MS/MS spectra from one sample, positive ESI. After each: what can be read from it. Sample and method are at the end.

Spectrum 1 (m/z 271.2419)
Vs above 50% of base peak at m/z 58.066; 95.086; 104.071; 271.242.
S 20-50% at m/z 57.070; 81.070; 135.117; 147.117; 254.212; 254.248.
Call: The ion is C20H31+. Estimated probability 0.99. RT 4.4 min.
Annotated peaks: 57.070: C4H9+ | 81.070: C6H9+ | 95.086: C7H11+ | 135.117: C10H15+ | 147.117: C11H15+ | 271.242: C20H31+ (precursor)

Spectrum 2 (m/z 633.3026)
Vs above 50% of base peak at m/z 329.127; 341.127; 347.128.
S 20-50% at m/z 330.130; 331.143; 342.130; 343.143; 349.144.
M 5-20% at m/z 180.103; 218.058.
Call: Tentative formulas, best first: C27H50N2NaO11S+ (score 0.15, explains 100%). RT 4.4 min.

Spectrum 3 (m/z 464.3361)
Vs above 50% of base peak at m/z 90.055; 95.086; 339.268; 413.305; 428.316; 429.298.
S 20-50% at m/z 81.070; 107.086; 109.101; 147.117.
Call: [M+H]+ of C27H45NO5; a weak lead is Ala-DCA, CC(NC(=O)CCC(C)C1CCC2C3CCC4CC(O)CCC4(C)C3CC(O)C12C)C(=O)O or something close to it. Likely class: Steroids and steroid derivatives. Estimated probability 0.67. RT 4.5 min.
Annotated peaks: 81.070: C6H9+ | 90.055: C3H8NO2+ | 95.086: C7H11+ | 107.086: C8H11+ | 109.101: C8H13+ | 147.117: C11H15+ | 339.268: C24H35O+ | 428.316: C27H42NO3+

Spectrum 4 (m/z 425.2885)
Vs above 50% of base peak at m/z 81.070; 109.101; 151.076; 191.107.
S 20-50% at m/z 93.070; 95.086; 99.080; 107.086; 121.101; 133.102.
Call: Best ion formula, uncertain: C24H41O6+. A better scan would help confirm this. Estimated probability 0.68. RT 4.5 min.
Annotated peaks: 81.070: C6H9+ | 93.070: C7H9+ | 95.086: C7H11+ | 99.080: C6H11O+ | 107.086: C8H11+ | 109.101: C8H13+ | 121.101: C9H13+ | 133.102: C10H13+ | 151.076: C9H11O2+ | 191.107: C12H15O2+

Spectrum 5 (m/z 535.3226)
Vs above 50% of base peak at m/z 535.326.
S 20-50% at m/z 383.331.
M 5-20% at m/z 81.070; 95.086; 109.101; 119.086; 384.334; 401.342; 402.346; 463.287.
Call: Small ions: 119.086 C9H11+, 109.101 C8H13+, 95.086 C7H11+, 81.070 C6H9+. RT 4.6 min.

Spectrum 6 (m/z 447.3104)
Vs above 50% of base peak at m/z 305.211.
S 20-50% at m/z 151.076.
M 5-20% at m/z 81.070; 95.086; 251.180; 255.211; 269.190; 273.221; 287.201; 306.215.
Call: Best ion formula, uncertain: C27H43O5+. Estimated probability 0.75. RT 4.9 min.
Annotated peaks: 81.070: C6H9+ | 95.086: C7H11+ | 151.076: C9H11O2+ | 255.211: C19H27+ | 269.190: C19H25O+ | 273.221: C19H29O+ | 287.201: C19H27O2+ | 305.211: C19H29O3+

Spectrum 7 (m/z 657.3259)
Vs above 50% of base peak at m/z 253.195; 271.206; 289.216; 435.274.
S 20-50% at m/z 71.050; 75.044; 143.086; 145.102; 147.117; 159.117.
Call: Small ions: 159.117 C12H15+, 147.117 C11H15+, 145.102 C11H13+, 143.086 C11H11+, 75.044 C3H7O2+, 71.050 C4H7O+. RT 5.0 min.

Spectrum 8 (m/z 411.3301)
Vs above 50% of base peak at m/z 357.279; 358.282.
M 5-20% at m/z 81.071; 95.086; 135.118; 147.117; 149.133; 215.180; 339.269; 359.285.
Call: [M+NH4]+ of C24H40O4; a weak lead is ChenoDeoxyCholic acid, CC(CCC(=O)O)C1CCC2C3C(O)CC4CC(O)CCC4(C)C3CCC12C or something close to it. What was isolated is the M+1 isotope of that ion. Estimated probability 0.65. RT 5.0 min.

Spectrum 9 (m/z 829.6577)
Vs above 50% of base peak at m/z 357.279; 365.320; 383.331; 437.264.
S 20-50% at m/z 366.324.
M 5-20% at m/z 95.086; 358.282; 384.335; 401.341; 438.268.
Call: Small ions: 95.086 C7H11+. RT 5.0 min.

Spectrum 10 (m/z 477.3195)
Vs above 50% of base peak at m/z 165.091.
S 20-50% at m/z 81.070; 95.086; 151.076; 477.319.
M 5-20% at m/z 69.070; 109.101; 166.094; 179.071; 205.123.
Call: Small ions: 151.076 C9H11O2+, 109.101 C8H13+, 95.086 C7H11+, 81.070 C6H9+, 69.070 C5H9+. Tentative formulas, best first: C26H46NaO6+ (score 0.26, explains 95%). RT 5.1 min.

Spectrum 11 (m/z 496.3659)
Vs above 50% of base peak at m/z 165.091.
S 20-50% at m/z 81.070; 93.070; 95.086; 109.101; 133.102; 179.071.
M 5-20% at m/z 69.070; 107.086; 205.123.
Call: Small ions: 133.102 C10H13+, 109.101 C8H13+, 107.086 C8H11+, 95.086 C7H11+, 93.070 C7H9+, 81.070 C6H9+, 69.070 C5H9+. RT 5.1 min.

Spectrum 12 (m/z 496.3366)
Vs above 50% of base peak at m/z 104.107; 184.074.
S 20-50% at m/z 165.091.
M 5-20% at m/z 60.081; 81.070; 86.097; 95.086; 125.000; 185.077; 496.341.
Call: Small ions: 104.107 C5H14NO+, 95.086 C7H11+, 86.097 C5H12N+, 81.070 C6H9+, 60.081 C3H10N+. Often a marker: 104.107 (choline); isomers are possible. RT 5.3 min.

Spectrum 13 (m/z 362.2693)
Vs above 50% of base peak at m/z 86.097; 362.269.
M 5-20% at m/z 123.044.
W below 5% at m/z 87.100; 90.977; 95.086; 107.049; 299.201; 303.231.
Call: Likely formula C22H35NO3 ([M+H]+, ion C22H36NO3+). Estimated probability 0.85. RT 5.3 min.
Candidates for C22H35NO3 [M+H]+, with the chance of each: O=C(CCCCCCCCCCc1ccc(O)c(O)c1)N1CCCCC1 (in silico), p=0.21 | other, p=0.79
Annotated peaks: 86.097: C5H12N+ | 123.044: C7H7O2+ | 362.269: C22H36NO3+ (precursor)

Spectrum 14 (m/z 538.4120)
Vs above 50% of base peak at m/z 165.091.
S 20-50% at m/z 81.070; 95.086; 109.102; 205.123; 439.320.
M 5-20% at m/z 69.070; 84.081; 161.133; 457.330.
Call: Best ion formula, uncertain: C31H56NO6+. Estimated probability 0.54. RT 5.4 min.
Annotated peaks: 69.070: C5H9+ | 81.070: C6H9+ | 95.086: C7H11+ | 109.102: C8H13+ | 161.133: C12H17+ | 165.091: C10H13O2+ | 205.123: C13H17O2+ | 439.320: C29H43O3+

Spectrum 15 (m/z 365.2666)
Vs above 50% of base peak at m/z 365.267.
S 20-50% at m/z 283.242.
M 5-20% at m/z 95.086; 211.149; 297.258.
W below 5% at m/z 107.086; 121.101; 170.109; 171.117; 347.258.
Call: Small ions: 121.101 C9H13+, 107.086 C8H11+, 95.086 C7H11+. RT 5.5 min.

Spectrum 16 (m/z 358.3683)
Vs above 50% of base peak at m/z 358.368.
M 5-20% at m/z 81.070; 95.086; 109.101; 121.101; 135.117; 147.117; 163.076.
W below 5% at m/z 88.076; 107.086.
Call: Best ion formula, uncertain: C22H48NO2+. Estimated probability 0.66. RT 5.5 min.
Annotated peaks: 81.070: C6H9+ | 88.076: C4H10NO+ | 95.086: C7H11+ | 107.086: C8H11+ | 109.101: C8H13+ | 121.101: C9H13+ | 135.117: C10H15+ | 358.368: C22H48NO2+ (precursor)

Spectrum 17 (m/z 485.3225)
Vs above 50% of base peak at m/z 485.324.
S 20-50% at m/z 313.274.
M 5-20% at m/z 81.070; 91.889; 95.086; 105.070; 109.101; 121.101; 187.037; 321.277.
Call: Small ions: 121.101 C9H13+, 109.101 C8H13+, 105.070 C8H9+, 95.086 C7H11+, 81.070 C6H9+. RT 5.6 min.

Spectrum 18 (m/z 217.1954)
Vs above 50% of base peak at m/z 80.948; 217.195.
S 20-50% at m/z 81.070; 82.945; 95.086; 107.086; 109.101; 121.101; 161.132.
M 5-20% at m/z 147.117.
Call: The ion is C16H25+. Estimated probability 1.00. RT 5.7 min.
Annotated peaks: 81.070: C6H9+ | 95.086: C7H11+ | 107.086: C8H11+ | 109.101: C8H13+ | 121.101: C9H13+ | 147.117: C11H15+ | 161.132: C12H17+ | 217.195: C16H25+ (precursor)

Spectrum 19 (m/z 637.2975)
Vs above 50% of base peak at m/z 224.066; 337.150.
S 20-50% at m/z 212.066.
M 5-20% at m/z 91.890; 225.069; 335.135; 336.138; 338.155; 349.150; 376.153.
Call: No confident match or formula. RT 5.7 min.

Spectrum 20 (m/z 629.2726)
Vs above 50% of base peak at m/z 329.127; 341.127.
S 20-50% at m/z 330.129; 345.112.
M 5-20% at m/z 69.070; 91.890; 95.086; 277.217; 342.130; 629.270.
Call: Small ions: 95.086 C7H11+, 69.070 C5H9+. RT 5.7 min.

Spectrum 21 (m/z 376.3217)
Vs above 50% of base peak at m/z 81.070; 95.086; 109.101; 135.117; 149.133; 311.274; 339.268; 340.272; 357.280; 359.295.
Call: The ion is C24H42NO2+. A better scan would help confirm this. Estimated probability 0.98. RT 5.8 min.
Annotated peaks: 81.070: C6H9+ | 95.086: C7H11+ | 109.101: C8H13+ | 135.117: C10H15+ | 149.133: C11H17+ | 311.274: C23H35+ | 359.295: C24H39O2+

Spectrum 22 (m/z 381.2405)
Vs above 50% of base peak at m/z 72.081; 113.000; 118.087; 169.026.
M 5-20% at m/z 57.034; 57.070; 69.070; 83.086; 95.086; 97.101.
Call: Best ion formula, uncertain: C18H38O6P+. This ion alone may not settle the call. Estimated probability 0.52. RT 5.8 min.
Annotated peaks: 57.034: C3H5O+ | 57.070: C4H9+ | 69.070: C5H9+ | 83.086: C6H11+ | 95.086: C7H11+ | 97.101: C7H13+ | 113.000: CH6O4P+ | 169.026: C4H10O5P+

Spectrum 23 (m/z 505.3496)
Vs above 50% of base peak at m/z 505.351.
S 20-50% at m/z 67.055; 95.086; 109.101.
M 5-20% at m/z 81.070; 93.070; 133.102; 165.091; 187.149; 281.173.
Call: Small ions: 165.091 C10H13O2+, 133.102 C10H13+, 109.101 C8H13+, 95.086 C7H11+, 93.070 C7H9+, 81.070 C6H9+, 67.055 C5H7+. Tentative formulas, best first: C26H53N2O3S2+ (score 0.15, explains 100%). RT 5.8 min.

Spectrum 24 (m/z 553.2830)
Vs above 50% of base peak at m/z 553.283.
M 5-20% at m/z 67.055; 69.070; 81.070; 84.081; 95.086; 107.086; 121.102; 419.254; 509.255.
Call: Small ions: 121.102 C9H13+, 107.086 C8H11+, 95.086 C7H11+, 84.081 C5H10N+, 81.070 C6H9+, 69.070 C5H9+, 67.055 C5H7+. Often a marker: 84.081 (lysine or pipecolate immonium); isomers are possible. RT 5.9 min.

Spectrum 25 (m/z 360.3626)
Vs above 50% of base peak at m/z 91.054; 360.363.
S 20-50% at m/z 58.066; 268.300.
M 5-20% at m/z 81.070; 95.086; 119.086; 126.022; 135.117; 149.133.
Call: The ion is C25H46N+. Likely class: Benzene and substituted derivatives. A better scan would help confirm this. Estimated probability 0.96. RT 5.9 min.
Annotated peaks: 58.066: C3H8N+ | 81.070: C6H9+ | 91.054: C7H7+ | 95.086: C7H11+ | 119.086: C9H11+ | 135.117: C10H15+ | 149.133: C11H17+ | 268.300: C18H38N+ | 360.363: C25H46N+ (precursor)

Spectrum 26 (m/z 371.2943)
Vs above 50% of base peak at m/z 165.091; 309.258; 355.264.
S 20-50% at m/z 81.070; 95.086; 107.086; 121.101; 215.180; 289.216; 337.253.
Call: Best ion formula, uncertain: C25H39O2+. Estimated probability 0.86. RT 6.0 min.
Annotated peaks: 81.070: C6H9+ | 95.086: C7H11+ | 107.086: C8H11+ | 121.101: C9H13+ | 165.091: C10H13O2+ | 215.180: C16H23+ | 289.216: C19H29O2+ | 309.258: C23H33+ | 337.253: C24H33O+ | 355.264: C24H35O2+

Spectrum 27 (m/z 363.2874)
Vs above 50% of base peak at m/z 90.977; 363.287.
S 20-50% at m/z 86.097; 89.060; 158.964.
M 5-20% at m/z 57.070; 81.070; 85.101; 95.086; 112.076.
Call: Small ions: 112.076 C6H10NO+, 95.086 C7H11+, 89.060 C4H9O2+, 86.097 C5H12N+, 85.101 C6H13+, 81.070 C6H9+, 57.070 C4H9+. Often a marker: 89.060 (polyethylene glycol unit), 86.097 (leucine or isoleucine immonium); isomers are possible. RT 6.0 min.

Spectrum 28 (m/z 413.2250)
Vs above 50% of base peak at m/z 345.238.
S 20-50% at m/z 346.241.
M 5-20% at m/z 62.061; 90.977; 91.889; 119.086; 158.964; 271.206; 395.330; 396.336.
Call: Small ions: 119.086 C9H11+, 62.061 C2H8NO+. RT 6.9 min.

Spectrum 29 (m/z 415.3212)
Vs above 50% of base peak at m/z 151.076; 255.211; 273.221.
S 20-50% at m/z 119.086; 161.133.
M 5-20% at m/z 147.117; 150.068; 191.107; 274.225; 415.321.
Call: Likely formula C27H42O3 ([M+H]+, ion C27H43O3+). Estimated probability 0.86. RT 7.0 min.
Annotated peaks: 119.086: C9H11+ | 147.117: C11H15+ | 150.068: C9H10O2+• | 151.076: C9H11O2+ | 161.133: C12H17+ | 191.107: C12H15O2+ | 255.211: C19H27+ | 273.221: C19H29O+ | 415.321: C27H43O3+ (precursor)

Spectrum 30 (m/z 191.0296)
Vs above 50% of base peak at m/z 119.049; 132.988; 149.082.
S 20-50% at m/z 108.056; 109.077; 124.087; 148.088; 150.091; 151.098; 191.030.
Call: Unassigned. RT 7.1 min.

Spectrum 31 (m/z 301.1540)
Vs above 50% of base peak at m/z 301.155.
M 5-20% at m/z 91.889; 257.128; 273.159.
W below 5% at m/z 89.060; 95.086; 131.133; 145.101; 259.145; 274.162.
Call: Best ion formula, uncertain: C17H21N2O3+. A better scan would help confirm this. Estimated probability 0.76. RT 7.5 min.
Annotated peaks: 95.086: C7H11+ | 145.101: C11H13+ | 257.128: C15H17N2O2+ | 259.145: C15H19N2O2+ | 273.159: C16H21N2O2+ | 301.155: C17H21N2O3+ (precursor)

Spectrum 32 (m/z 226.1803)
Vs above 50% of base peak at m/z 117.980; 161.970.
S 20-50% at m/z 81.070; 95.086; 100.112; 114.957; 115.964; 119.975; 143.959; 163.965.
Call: Best ion formula, uncertain: C13H24NO2+. This ion alone may not settle the call. Much of the strong signal is not assigned to this ion. RT 7.9 min.

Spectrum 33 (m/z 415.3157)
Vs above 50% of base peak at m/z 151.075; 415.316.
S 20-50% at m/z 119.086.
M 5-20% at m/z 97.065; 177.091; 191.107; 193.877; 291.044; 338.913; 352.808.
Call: Small ions: 119.086 C9H11+, 97.065 C6H9O+. Tentative formulas, best first: C22H43N2O5+ (score 0.18, explains 52%). RT 7.9 min.

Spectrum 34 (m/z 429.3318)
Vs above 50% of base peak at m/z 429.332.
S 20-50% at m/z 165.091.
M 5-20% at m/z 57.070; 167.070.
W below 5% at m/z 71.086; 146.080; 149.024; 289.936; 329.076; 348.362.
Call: Small ions: 71.086 C5H11+, 57.070 C4H9+. Tentative formulas, best first: C23H45N2O5+ (score 0.44, explains 62%). RT 8.1 min.

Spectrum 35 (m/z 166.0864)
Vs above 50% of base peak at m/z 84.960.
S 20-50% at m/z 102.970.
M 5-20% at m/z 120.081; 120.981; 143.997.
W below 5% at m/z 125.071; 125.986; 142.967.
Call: The ion is C9H12NO2+. Much of the strong signal is not assigned to this ion. RT 8.8 min.

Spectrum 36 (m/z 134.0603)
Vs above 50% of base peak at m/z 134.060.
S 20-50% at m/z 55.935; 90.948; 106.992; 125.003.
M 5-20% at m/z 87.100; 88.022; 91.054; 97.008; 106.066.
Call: The ion is C8H8NO+. Much of the strong signal is not assigned to this ion. RT 8.9 min.

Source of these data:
Sample origin: Homo sapiens
Acquired on: Q Exactive
Preparation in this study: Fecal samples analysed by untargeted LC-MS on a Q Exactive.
Clinical group: inflammatory bowel disease
Material: feces
Title: IBD Stool Samples Metabolomics
